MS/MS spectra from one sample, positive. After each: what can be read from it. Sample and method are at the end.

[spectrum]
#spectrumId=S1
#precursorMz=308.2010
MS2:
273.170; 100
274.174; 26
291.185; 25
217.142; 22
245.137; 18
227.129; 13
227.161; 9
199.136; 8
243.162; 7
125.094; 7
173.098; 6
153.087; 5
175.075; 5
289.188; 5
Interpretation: Neutral losses: C3H9NO2 to 217.142. Candidate ion formulas, none certain: C18H30NOS+ (43% of fragment height). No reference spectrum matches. Eluted at 248 s.

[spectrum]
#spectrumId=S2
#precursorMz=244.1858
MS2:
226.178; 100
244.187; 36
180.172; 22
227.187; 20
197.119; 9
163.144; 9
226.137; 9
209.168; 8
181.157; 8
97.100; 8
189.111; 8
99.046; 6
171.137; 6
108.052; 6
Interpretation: Neutral losses: H2O to 226.178, CH2O2 + H2O to 180.172. By mass alone: 97.100 C7H13+. Formula: undetermined. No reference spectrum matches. Eluted at 254 s.

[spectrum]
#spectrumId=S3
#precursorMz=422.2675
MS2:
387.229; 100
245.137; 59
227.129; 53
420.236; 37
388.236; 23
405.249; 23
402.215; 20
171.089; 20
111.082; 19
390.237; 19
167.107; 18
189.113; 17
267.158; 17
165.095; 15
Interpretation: Ion formula probably C21H38F2NO5+. Eluted at 257 s.

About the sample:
Species: Mus musculus
MS platform: maXis
Preparation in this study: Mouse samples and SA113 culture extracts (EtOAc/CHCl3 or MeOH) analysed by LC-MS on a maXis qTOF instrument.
Sample metadata: group: G2
Data set: Staphylococcus aureus SA113 - Mice atopic dermatitis experiments
MassIVE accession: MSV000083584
